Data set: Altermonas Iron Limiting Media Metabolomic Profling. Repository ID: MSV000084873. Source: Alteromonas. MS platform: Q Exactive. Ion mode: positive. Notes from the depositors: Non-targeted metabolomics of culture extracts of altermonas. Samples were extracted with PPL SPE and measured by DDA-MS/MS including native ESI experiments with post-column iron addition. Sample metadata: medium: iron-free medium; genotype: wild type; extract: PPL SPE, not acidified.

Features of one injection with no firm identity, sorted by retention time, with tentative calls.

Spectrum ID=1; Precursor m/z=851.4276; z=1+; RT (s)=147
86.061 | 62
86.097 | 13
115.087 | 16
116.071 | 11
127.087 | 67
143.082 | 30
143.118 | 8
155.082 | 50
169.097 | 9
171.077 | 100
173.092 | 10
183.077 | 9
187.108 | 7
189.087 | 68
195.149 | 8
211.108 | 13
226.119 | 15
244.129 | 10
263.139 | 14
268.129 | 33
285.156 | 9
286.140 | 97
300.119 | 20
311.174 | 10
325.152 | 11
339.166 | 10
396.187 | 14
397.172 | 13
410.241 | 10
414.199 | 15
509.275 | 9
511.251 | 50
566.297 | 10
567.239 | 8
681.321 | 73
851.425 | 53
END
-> Low-mass fragments fit 173.092 C7H13N2O3+, 171.077 C7H11N2O3+, 169.097 C8H13N2O2+, 155.082 C7H11N2O2+, 143.118 C7H15N2O+, 143.082 C6H11N2O2+, 127.087 C6H11N2O+, 116.071 C5H10NO2+, 115.087 C5H11N2O+, 86.097 C5H12N+, 86.061 C4H8NO+. No formula scored well. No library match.

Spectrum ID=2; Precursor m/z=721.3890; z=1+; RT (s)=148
86.061 | 20 C4H8NO+
86.097 | 9 C5H12N+
114.055 | 5 C5H8NO2+
116.071 | 4 C5H10NO2+
127.087 | 82 C6H11N2O+
142.050 | 7 C6H8NO3+
143.082 | 6 C6H11N2O2+
155.082 | 65 C7H11N2O2+
171.077 | 19 C7H11N2O3+
181.097 | 16 C9H13N2O2+
183.114 | 4 C9H15N2O2+
183.149 | 33 C10H19N2O+
187.108 | 88 C8H15N2O3+
211.108 | 9 C10H15N2O3+
211.144 | 6 C11H19N2O2+
228.098 | 5 C9H14N3O4+
244.129 | 17 C10H18N3O4+
250.119 | 9 C12H16N3O3+
263.139 | 6 C14H19N2O3+
268.130 | 23 C12H18N3O4+
268.166 | 10 C13H22N3O3+
286.140 | 5 C12H20N3O5+
296.161 | 4 C14H22N3O4+
325.151 | 17
357.177 | 46
365.219 | 10
454.230 | 80 C20H32N5O7+
493.240 | 4 C22H33N6O7+
511.252 | 47 C22H35N6O8+
535.288 | 11 C25H39N6O7+
634.320 | 8 C29H44N7O9+
703.378 | 5 C33H51N8O9+
721.389 | 100 C33H53N8O10+ precursor
END
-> C33H53N8O10+; most likely C33H52N8O10 as [M+H]+. No structure assigned. Class: Polypeptides.
Possible structures for C33H52N8O10 [M+H]+ (probability): CC(C)CC(NC(=O)C1CCCN1)C(=O)NCC(=O)N1CCCC1C(=O)N1CC(O)CC1C(=O)NCC(=O)N1CCCC1C(=O)NC(C)C(=O)O (in silico) (0.12) | CCC(C)C(NC(=O)C1CCCN1)C(=O)NCC(=O)N1CCCC1C(=O)N1CC(O)CC1C(=O)NCC(=O)N1CCCC1C(=O)NC(C)C(=O)O (in silico) (0.03) | none of these (0.85)

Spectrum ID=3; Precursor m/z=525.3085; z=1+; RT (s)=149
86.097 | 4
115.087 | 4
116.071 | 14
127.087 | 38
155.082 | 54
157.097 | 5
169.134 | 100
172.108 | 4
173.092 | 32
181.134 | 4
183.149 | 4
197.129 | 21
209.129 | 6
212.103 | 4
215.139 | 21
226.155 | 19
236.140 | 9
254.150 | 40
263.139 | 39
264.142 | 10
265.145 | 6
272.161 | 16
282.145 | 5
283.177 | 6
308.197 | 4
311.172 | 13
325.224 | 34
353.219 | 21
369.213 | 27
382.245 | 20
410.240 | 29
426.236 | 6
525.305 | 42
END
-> Low-mass fragments fit 173.092 C7H13N2O3+, 169.134 C9H17N2O+, 155.082 C7H11N2O2+, 127.087 C6H11N2O+, 116.071 C5H10NO2+. No formula scored well. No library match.

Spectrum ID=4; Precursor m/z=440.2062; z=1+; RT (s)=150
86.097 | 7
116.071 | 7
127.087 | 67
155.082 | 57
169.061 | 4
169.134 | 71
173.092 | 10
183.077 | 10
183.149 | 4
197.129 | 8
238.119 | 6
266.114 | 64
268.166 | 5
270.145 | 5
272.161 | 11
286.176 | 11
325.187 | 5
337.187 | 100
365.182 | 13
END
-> Low-mass fragments fit 173.092 C7H13N2O3+, 169.134 C9H17N2O+, 155.082 C7H11N2O2+, 127.087 C6H11N2O+, 116.071 C5H10NO2+, 86.097 C5H12N+. Ranked ion formulas (unconfirmed): C20H31ClN5O4+ 0.08. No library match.

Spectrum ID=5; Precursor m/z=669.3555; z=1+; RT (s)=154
86.061 | 18 C4H8NO+
86.097 | 11 C5H12N+
127.087 | 16 C6H11N2O+
143.082 | 10 C6H11N2O2+
143.118 | 5 C7H15N2O+
155.082 | 28 C7H11N2O2+
169.134 | 65 C9H17N2O+
171.076 | 47 C7H11N2O3+
171.113 | 4 C8H15N2O2+
173.129 | 12 C8H17N2O2+
181.097 | 4 C9H13N2O2+
183.149 | 13 C10H19N2O+
197.129 | 27 C10H17N2O2+
201.123 | 5 C9H17N2O3+
211.144 | 5 C11H19N2O2+
226.155 | 6 C11H20N3O2+
238.119 | 6 C11H16N3O3+
254.150 | 7 C12H20N3O3+
268.130 | 14 C12H18N3O4+
268.165 | 4 C13H22N3O3+
286.176 | 11 C13H24N3O4+
329.182 | 23
339.203 | 33
343.198 | 4
367.198 | 22
424.219 | 8
442.230 | 7 C19H32N5O7+
499.251 | 100 C21H35N6O8+
541.299 | 6 C24H41N6O8+
594.326 | 4 C27H44N7O8+
669.356 | 21 C29H49N8O10+ precursor
END
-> C29H49N8O10+; most likely C29H48N8O10 as [M+H]+. No structure assigned. This scan alone may not settle the call.

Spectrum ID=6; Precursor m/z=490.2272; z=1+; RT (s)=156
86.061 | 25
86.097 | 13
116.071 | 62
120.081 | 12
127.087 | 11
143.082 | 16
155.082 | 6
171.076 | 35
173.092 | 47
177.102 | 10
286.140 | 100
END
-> Low-mass fragments fit 173.092 C7H13N2O3+, 171.076 C7H11N2O3+, 155.082 C7H11N2O2+, 143.082 C6H11N2O2+, 127.087 C6H11N2O+, 120.081 C8H10N+, 116.071 C5H10NO2+, 86.097 C5H12N+, 86.061 C4H8NO+. No formula scored well. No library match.

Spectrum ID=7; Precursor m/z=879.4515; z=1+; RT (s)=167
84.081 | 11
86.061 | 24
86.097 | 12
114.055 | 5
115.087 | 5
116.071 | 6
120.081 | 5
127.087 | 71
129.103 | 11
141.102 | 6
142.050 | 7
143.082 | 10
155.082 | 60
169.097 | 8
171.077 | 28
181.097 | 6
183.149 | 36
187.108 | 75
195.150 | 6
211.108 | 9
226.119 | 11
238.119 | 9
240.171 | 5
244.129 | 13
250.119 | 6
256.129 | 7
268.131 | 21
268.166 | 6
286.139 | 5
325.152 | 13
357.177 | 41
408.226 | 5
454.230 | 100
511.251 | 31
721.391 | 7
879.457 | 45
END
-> Low-mass fragments fit 171.077 C7H11N2O3+, 155.082 C7H11N2O2+, 143.082 C6H11N2O2+, 142.050 C6H8NO3+, 141.102 C7H13N2O+, 129.103 C6H13N2O+, 127.087 C6H11N2O+, 120.081 C8H10N+, 116.071 C5H10NO2+, 115.087 C5H11N2O+, 114.055 C5H8NO2+, 86.097 C5H12N+, 86.061 C4H8NO+, 84.081 C5H10N+. No formula scored well. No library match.

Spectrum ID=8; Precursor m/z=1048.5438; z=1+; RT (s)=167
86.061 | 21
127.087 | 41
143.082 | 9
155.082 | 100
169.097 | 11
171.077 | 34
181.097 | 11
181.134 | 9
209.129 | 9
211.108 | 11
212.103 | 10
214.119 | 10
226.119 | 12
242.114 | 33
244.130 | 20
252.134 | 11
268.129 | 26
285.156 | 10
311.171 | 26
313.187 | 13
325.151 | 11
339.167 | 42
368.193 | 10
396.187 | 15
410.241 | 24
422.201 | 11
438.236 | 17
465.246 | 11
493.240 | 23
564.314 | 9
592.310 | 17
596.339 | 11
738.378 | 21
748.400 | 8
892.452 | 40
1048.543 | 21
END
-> Low-mass fragments fit 171.077 C7H11N2O3+, 169.097 C8H13N2O2+, 155.082 C7H11N2O2+, 143.082 C6H11N2O2+, 127.087 C6H11N2O+, 86.061 C4H8NO+. No formula scored well. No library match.

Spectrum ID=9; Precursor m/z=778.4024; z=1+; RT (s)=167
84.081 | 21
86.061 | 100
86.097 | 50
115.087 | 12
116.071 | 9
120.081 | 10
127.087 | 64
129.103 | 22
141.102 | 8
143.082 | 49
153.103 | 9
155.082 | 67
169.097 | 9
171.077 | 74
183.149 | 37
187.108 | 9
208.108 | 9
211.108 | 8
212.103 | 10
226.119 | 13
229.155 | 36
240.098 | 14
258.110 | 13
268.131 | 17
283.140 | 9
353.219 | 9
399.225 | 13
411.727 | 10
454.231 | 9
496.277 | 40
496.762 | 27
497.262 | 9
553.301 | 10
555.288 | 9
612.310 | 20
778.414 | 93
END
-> Low-mass fragments fit 171.077 C7H11N2O3+, 169.097 C8H13N2O2+, 155.082 C7H11N2O2+, 153.103 C8H13N2O+, 143.082 C6H11N2O2+, 141.102 C7H13N2O+, 129.103 C6H13N2O+, 127.087 C6H11N2O+, 120.081 C8H10N+, 116.071 C5H10NO2+, 115.087 C5H11N2O+, 86.097 C5H12N+, 86.061 C4H8NO+, 84.081 C5H10N+. Commonly read as 86.097 (leucine or isoleucine immonium), 84.081 (lysine or pipecolate immonium), though other structures fit. No formula scored well. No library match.

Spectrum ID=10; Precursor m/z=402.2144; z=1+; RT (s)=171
84.081 | 2 C5H10N+
86.097 | 3 C5H12N+
112.087 | 31 C5H10N3+
128.082 | 5 C5H10N3O+
136.112 | 4 C9H14N+
141.102 | 2 C7H13N2O+
161.071 | 2 C9H9N2O+
161.107 | 2 C10H13N2+
162.091 | 1 C10H12NO+
169.097 | 16 C8H13N2O2+
176.118 | 2 C10H14N3+
178.134 | 2 C10H16N3+
179.118 | 2 C10H15N2O+
181.134 | 3 C10H17N2O+
193.145 | 15 C10H17N4+
195.161 | 3 C10H19N4+
200.107 | 2 C13H14NO+
204.113 | 3 C11H14N3O+
221.140 | 9
291.134 | 3 C15H19N2O4+
297.160 | 1 C18H21N2O2+
343.166 | 2 C19H23N2O4+
356.161 | 3 C19H22N3O4+
356.201 | 1
385.187 | 1 C20H25N4O4+
402.214 | 100 C20H28N5O4+ precursor
END
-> C20H28N5O4+; most likely C20H27N5O4 as [M+H]+. No structure assigned. Class: Carboxylic acids and derivatives.

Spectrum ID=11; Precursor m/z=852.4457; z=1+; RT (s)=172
86.061 | 50 C4H8NO+
86.097 | 18 C5H12N+
115.087 | 8 C5H11N2O+
127.087 | 14 C6H11N2O+
132.066 | 22 C5H10NO3+
143.082 | 34 C6H11N2O2+
143.118 | 6 C7H15N2O+
155.082 | 20 C7H11N2O2+
171.077 | 100 C7H11N2O3+
183.077 | 7 C8H11N2O3+
183.149 | 76 C10H19N2O+
211.144 | 14 C11H19N2O2+
228.098 | 6 C9H14N3O4+
239.139 | 6 C12H19N2O3+
240.170 | 8 C12H22N3O2+
245.113 | 56 C10H17N2O5+
268.130 | 25 C12H18N3O4+
268.166 | 7 C13H22N3O3+
285.156 | 8
296.161 | 4 C14H22N3O4+
302.135 | 14 C12H20N3O6+
325.151 | 5
353.219 | 46
381.213 | 21
410.239 | 19
420.224 | 5
438.235 | 25
496.762 | 8
512.272 | 10
523.326 | 7
551.323 | 11
580.346 | 10
608.341 | 17
682.341 | 60 C30H48N7O11+
852.446 | 17 C38H62N9O13+ precursor
END
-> C38H62N9O13+; most likely C38H61N9O13 as [M+H]+. No structure assigned.

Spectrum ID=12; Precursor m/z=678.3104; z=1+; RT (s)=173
86.061 | 76 C4H8NO+
101.071 | 5 C4H9N2O+
114.055 | 5 C5H8NO2+
118.087 | 10 C5H12NO2+
120.081 | 64 C8H10N+
127.050 | 5 C5H7N2O2+
129.066 | 6 C5H9N2O2+
129.102 | 5 C6H13N2O+
142.050 | 4 C6H8NO3+
143.082 | 28 C6H11N2O2+
145.061 | 9 C5H9N2O3+
171.076 | 100 C7H11N2O3+
173.056 | 8 C6H9N2O4+
175.108 | 6 C7H15N2O3+
214.119 | 16 C9H16N3O3+
226.119 | 15 C10H16N3O3+
233.094 | 5
233.129 | 27 C13H17N2O2+
242.114 | 65 C10H16N3O4+
244.093 | 5 C9H14N3O5+
260.124 | 6
261.123 | 23 C14H17N2O3+
272.124 | 7 C11H18N3O5+
290.134 | 14 C11H20N3O6+
297.155 | 5
318.146 | 23
357.141 | 34
361.187 | 24
389.182 | 18
414.162 | 7 C16H24N5O8+
504.209 | 22 C23H30N5O8+
513.231 | 10 C21H33N6O9+
531.241 | 20 C21H35N6O10+
561.231 | 4 C25H33N6O9+
660.299 | 8 C30H42N7O10+
678.310 | 83 C30H44N7O11+ precursor
END
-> C30H44N7O11+; most likely C30H43N7O11 as [M+H]+. No structure assigned. Class: Polypeptides.

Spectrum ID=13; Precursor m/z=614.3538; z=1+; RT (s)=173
86.061 | 28 C4H8NO+
86.097 | 27 C5H12N+
129.102 | 47 C6H13N2O+
143.118 | 9 C7H15N2O+
157.097 | 27 C7H13N2O2+
171.113 | 10 C8H15N2O2+
174.124 | 10 C7H16N3O2+
183.149 | 5 C10H19N2O+
189.087 | 100 C7H13N2O4+
197.165 | 38 C11H21N2O+
211.144 | 20 C11H19N2O2+
214.119 | 15 C9H16N3O3+
225.160 | 32 C12H21N2O2+
228.134 | 17 C10H18N3O3+
238.155 | 6 C12H20N3O2+
256.165 | 9 C12H22N3O3+
270.181 | 4 C13H24N3O3+
282.181 | 6 C14H24N3O3+
285.192 | 12 C13H25N4O3+
299.208 | 26 C14H27N4O3+
302.171 | 4 C13H24N3O5+
313.187 | 33
324.228 | 16 C17H30N3O3+
327.203 | 42
381.250 | 14
398.276 | 59
426.271 | 42
END
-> C27H48N7O9+; most likely C27H47N7O9 as [M+H]+. No structure assigned.

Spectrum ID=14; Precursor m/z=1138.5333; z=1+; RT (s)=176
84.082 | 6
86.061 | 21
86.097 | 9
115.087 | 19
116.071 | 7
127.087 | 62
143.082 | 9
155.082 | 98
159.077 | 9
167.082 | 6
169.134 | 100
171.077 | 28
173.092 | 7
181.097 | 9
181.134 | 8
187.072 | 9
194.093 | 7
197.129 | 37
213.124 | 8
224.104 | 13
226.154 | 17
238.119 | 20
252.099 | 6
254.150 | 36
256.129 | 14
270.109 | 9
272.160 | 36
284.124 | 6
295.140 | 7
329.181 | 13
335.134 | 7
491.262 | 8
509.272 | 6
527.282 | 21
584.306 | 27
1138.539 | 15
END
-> Low-mass fragments fit 173.092 C7H13N2O3+, 171.077 C7H11N2O3+, 169.134 C9H17N2O+, 167.082 C8H11N2O2+, 159.077 C6H11N2O3+, 155.082 C7H11N2O2+, 143.082 C6H11N2O2+, 127.087 C6H11N2O+, 116.071 C5H10NO2+, 115.087 C5H11N2O+, 86.061 C4H8NO+. No formula scored well. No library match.

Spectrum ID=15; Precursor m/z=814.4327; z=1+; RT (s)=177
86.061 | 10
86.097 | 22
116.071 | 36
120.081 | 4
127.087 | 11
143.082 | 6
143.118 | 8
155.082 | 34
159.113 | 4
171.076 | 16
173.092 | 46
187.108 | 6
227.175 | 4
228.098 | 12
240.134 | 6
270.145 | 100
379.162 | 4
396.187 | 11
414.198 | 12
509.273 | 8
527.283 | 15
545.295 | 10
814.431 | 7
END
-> Low-mass fragments fit 173.092 C7H13N2O3+, 171.076 C7H11N2O3+, 155.082 C7H11N2O2+, 143.118 C7H15N2O+, 143.082 C6H11N2O2+, 127.087 C6H11N2O+, 116.071 C5H10NO2+, 86.097 C5H12N+, 86.061 C4H8NO+. Commonly read as 86.097 (leucine or isoleucine immonium), though other structures fit. No formula scored well. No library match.
